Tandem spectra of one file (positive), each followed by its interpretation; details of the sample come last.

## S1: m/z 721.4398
184.122 (100); 185.088 (8); 436.352 (10); 533.632 (14); 589.398 (6) <C35H54N2NaO4+ (loss of C5H8O4)>
660.755 (10); 661.583 (17); 690.802 (8); 702.705 (15); 703.636 (6)
Interpretation: Ion formula probably C40H62N2NaO8+. A better scan would help confirm this. Retention 49.2 min.

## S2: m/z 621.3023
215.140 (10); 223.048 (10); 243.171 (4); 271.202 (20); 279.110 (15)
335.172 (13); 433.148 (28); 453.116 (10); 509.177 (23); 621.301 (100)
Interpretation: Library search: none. Candidate ion formulas, none certain: C31H45N2O11+ (score 0.09, explains 90%). Retention 49.7 min.

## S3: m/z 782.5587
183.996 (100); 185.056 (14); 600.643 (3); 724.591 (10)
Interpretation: Ion formula probably C42H80NNaO8P+. The selected precursor is its M+2 isotope peak. Retention 53.4 min.

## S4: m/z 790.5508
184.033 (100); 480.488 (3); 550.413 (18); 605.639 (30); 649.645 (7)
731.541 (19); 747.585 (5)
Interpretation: Ion formula probably C42H79NO10P+. The selected precursor is its M+2 isotope peak. Retention 54.9 min.

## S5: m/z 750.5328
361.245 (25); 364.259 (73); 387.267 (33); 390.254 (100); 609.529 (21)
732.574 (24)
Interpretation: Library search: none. Candidate ion formulas, none certain: C46H72NO7+ (score 0.11, explains 81%). Retention 55.9 min.

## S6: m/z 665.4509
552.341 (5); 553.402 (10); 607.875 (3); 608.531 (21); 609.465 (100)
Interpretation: Ion formula probably C42H64O4P+. The selected precursor is its M+2 isotope peak. Retention 59.0 min.

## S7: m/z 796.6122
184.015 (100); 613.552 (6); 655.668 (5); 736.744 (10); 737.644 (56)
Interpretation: Ion formula probably C44H86NNaO7P+. The selected precursor is its M+2 isotope peak. Retention 60.2 min.

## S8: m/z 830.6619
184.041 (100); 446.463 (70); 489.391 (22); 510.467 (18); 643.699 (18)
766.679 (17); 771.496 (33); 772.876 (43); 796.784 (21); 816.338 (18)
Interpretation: Ion formula probably C47H93NO8P+. A better scan would help confirm this. Retention 61.6 min.

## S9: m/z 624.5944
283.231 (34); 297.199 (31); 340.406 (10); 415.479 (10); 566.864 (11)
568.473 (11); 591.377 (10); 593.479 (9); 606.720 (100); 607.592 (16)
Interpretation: Ion formula probably C39H78NO4+. Retention 61.8 min.

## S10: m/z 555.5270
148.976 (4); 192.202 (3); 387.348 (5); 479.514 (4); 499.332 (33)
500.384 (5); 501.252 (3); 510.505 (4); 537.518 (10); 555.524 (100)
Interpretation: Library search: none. No formula scored well. Precursor loses H2O to 537.518, CH3NO to 510.505. Retention 63.4 min.

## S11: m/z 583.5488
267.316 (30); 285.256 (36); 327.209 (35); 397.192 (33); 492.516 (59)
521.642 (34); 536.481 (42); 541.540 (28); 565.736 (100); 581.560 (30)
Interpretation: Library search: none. No formula scored well. Precursor loses C2H2O to 541.540. Retention 63.6 min.

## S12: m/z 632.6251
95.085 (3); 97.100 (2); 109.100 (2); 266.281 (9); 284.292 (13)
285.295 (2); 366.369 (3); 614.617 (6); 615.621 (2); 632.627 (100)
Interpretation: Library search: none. No formula scored well. Precursor loses H2O to 614.617. By mass alone: 95.085 C7H11+. Retention 64.5 min.

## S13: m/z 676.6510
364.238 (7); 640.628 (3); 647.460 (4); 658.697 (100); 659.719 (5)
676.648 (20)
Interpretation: Reads as inorganic or metal-containing ion. Retention 65.5 min.

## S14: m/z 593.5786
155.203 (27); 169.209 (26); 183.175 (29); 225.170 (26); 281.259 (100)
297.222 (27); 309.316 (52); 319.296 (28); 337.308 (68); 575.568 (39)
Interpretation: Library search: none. No formula scored well. Precursor loses H2O to 575.568. Retention 66.8 min.

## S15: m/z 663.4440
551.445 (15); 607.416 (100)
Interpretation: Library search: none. Candidate ion formulas, none certain: C36H64NaO9+ (score 0.17, explains 87%). Retention 68.0 min.

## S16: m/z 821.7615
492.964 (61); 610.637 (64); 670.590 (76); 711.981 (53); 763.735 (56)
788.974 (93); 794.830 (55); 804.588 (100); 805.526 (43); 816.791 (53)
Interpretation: Ion formula probably C52H101O6+. A better scan would help confirm this. Retention 70.9 min.

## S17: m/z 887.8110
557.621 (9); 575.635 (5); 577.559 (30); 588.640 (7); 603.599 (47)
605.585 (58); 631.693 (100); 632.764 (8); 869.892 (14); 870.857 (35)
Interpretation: Ion formula probably C57H107O6+. Another ion of the same compound would help confirm this. Retention 71.7 min.

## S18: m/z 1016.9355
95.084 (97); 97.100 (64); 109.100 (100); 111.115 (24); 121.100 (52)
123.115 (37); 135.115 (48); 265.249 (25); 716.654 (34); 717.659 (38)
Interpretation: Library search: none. No formula scored well. Retention 73.4 min.

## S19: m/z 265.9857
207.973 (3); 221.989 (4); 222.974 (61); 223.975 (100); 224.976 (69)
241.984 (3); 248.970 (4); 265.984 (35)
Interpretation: Reads as inorganic or metal-containing ion. Retention 76.7 min.

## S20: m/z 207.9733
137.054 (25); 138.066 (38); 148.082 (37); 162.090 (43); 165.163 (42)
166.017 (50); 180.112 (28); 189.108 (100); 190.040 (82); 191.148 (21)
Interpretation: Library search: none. No formula scored well. Retention 78.5 min.

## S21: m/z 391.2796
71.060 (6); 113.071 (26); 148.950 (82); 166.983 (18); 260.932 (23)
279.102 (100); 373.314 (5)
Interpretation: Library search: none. No formula scored well. By mass alone: 113.071 C5H9N2O+, 71.060 C3H7N2+. Retention 79.9 min.

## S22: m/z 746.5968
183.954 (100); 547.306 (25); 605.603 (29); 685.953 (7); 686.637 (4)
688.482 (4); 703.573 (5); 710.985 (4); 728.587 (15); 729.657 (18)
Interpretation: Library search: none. Candidate ion formulas, none certain: C42H84NO7S+ (score 0.18, explains 43%). Precursor loses H2O to 728.587. Retention 84.3 min.

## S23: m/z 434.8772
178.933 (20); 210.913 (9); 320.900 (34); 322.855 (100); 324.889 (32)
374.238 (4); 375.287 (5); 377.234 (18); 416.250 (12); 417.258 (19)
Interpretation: Reads as inorganic or metal-containing ion. A better scan would help confirm this. Retention 84.6 min.

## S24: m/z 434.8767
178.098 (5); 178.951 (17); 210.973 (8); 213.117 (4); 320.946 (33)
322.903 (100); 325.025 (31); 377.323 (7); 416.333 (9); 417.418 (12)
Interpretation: Reads as inorganic or metal-containing ion. A better scan would help confirm this. Retention 86.1 min.

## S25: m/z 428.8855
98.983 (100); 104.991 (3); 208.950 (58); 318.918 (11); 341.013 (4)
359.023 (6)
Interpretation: Reads as inorganic or metal-containing ion. Retention 86.7 min.

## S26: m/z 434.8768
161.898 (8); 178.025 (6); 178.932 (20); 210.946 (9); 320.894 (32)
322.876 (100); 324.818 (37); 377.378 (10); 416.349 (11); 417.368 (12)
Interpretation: Reads as inorganic or metal-containing ion. A better scan would help confirm this. Retention 88.8 min.

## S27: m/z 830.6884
184.016 (100); 574.593 (7) <C39H76NO+>; 645.693 (4) <C45H89O+ (loss of C6H3NO6)>; 719.536 (4); 728.653 (3)
769.774 (3); 771.888 (4); 797.932 (4); 812.628 (18); 813.521 (7)
Interpretation: Ion formula probably C51H92NO7+. Retention 88.9 min.
Chance of each structure for C51H88O7 [M+NH4]+: CCCCCCCCCCC=CCCCCCC(=O)OCC1OC(OC2CCC3(C)C(=CCC4C3CCC3(C)C(C(C)CCCC(C)C)CCC43)C2)C(O)C(O)C1O (0.09); CCCCCCCC=CCCCCCCCC(=O)OCC1OC(OC2CCC3(C)C(=CCC4C3CCC3(C)C(C(C)CCC(C)C(C)C)CCC43)C2)C(O)C(O)C1O (0.07); CCCCCCCCCCCCCCCCC(=O)OCC1OC(OC2CCC3(C)C(=CCC4C3CCC3(C)C(C(C)C=CC(C)C(C)C)CCC43)C2)C(O)C(O)C1O (0.06); cholesteryl 6-O-oleoyl-glucoside, CCCCCCCCC=CCCCCCCCC(=O)OCC1OC(OC2CCC3(C)C(=CCC4C3CCC3(C)C(C(C)CCCC(C)C)CCC43)C2)C(O)C(O)C1O (0.04); CCCCCCC=CCCCCCCCC(=O)OCC1OC(OC2CCC3(C)C(=CCC4C3CCC3(C)C(C(C)CCC(CC)C(C)C)CCC43)C2)C(O)C(O)C1O (0.03); none of these (0.71)

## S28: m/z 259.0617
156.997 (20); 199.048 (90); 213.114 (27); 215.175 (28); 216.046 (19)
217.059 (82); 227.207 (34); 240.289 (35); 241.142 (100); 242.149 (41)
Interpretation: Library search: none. No formula scored well. Retention 89.4 min.

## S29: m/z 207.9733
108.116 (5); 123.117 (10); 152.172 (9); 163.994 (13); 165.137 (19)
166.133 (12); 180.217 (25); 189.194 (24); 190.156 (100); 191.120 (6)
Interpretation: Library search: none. No formula scored well. Retention 89.7 min.

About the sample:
Organism or sample type: Homo sapiens
Mass spectrometer: LTQ Orbitrap Velos
Study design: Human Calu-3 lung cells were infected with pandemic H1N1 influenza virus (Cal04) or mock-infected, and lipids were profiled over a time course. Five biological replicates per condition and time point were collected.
Sample metadata: method: lipidomics LC-MS/MS, positive mode, C18 column, LTQ Orbitrap Velos; strain: Calu-3; treatment: pandemic H1N1 influenza virus (Cal04); extract: MPLEx chloroform/methanol, organic phase (lipids); time: 48 h; material: cultured lung cells, lipid extract
Project: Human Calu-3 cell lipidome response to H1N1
